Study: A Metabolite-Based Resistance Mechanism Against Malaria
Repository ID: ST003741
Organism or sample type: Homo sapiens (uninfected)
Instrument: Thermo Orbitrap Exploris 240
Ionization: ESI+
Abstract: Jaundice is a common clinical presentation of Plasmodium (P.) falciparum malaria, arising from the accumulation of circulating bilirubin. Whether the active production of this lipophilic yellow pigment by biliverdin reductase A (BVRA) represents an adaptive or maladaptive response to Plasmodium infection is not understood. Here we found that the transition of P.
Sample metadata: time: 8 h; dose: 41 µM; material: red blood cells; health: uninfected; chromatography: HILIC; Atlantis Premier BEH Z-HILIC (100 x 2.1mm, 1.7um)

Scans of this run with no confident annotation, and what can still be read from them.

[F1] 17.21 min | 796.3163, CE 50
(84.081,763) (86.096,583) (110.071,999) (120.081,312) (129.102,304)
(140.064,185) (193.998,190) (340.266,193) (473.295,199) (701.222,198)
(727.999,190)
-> No formula scored well. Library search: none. The spectrum may be mixed.

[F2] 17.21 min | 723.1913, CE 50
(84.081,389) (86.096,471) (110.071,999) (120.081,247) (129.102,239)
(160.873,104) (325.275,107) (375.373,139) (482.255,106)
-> No formula scored well. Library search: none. The spectrum may be mixed.

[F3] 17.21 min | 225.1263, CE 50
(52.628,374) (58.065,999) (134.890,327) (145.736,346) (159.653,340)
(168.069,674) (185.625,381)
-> C8H21N2O3S+; most likely C8H20N2O3S as [M+H]+. No structure assigned. Some main peaks are unassigned, so the spectrum may be mixed.
